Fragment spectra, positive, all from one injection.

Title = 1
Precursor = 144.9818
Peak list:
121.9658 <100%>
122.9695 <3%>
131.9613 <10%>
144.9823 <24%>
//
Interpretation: Reads as inorganic or metal-containing ion. Confidence 0.80. It comes off at 12.8 min.

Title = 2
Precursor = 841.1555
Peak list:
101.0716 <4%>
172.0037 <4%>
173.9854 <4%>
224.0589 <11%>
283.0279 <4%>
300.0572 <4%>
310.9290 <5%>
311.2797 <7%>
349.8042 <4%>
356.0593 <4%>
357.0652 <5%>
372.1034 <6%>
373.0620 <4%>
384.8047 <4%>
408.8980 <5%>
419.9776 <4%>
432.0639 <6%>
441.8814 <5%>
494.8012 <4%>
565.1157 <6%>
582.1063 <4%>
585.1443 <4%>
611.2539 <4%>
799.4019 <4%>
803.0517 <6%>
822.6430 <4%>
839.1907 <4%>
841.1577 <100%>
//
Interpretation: No confident formula. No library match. It comes off at 12.8 min.

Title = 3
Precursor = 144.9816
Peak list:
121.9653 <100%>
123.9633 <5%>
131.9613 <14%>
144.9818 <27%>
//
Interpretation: Reads as inorganic or metal-containing ion. Confidence 0.80. It comes off at 12.8 min.

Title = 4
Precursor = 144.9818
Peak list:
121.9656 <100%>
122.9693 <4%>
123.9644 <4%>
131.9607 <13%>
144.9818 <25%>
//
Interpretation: Reads as inorganic or metal-containing ion. Confidence 0.80. It comes off at 12.8 min.

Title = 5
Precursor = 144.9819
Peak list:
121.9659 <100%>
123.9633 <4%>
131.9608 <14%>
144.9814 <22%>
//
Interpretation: Reads as inorganic or metal-containing ion. Confidence 0.80. It comes off at 12.8 min.

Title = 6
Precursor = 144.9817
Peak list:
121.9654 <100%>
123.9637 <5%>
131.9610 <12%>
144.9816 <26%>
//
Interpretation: Reads as inorganic or metal-containing ion. Confidence 0.80. It comes off at 12.8 min.

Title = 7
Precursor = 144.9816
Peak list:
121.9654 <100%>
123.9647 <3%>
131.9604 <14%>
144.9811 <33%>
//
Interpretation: Reads as inorganic or metal-containing ion. Confidence 0.80. It comes off at 12.8 min.

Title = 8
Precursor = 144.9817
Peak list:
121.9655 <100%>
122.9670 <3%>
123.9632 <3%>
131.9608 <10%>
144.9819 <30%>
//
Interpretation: Reads as inorganic or metal-containing ion. Confidence 0.80. It comes off at 12.9 min.

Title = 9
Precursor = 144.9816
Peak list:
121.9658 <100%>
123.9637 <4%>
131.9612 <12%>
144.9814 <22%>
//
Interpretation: Reads as inorganic or metal-containing ion. Confidence 0.80. It comes off at 12.9 min.

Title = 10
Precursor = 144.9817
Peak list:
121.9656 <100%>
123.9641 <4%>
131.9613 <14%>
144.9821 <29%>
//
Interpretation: Reads as inorganic or metal-containing ion. Confidence 0.80. It comes off at 12.9 min.

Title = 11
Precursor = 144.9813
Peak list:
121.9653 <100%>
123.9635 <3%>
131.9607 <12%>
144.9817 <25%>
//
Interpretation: Reads as inorganic or metal-containing ion. Confidence 0.80. It comes off at 12.9 min.

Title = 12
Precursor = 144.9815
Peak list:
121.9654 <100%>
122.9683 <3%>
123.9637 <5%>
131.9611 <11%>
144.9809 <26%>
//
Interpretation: Reads as inorganic or metal-containing ion. Confidence 0.80. It comes off at 12.9 min.

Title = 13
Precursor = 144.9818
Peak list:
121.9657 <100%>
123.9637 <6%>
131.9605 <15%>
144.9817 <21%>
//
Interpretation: Reads as inorganic or metal-containing ion. Confidence 0.80. It comes off at 12.9 min.

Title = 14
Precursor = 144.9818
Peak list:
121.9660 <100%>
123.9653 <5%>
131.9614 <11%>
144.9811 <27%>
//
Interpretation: Reads as inorganic or metal-containing ion. Confidence 0.80. It comes off at 13.0 min.

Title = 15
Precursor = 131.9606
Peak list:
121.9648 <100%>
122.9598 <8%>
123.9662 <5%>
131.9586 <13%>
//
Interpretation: Reads as inorganic or metal-containing ion. A better scan would help confirm this. Confidence 0.72. It comes off at 13.0 min.

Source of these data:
Source: Citrus sinensis
Mass spectrometer: maXis 4G
Extract: ethanol
Material: leaf
Strain: Valencia orange
Dataset: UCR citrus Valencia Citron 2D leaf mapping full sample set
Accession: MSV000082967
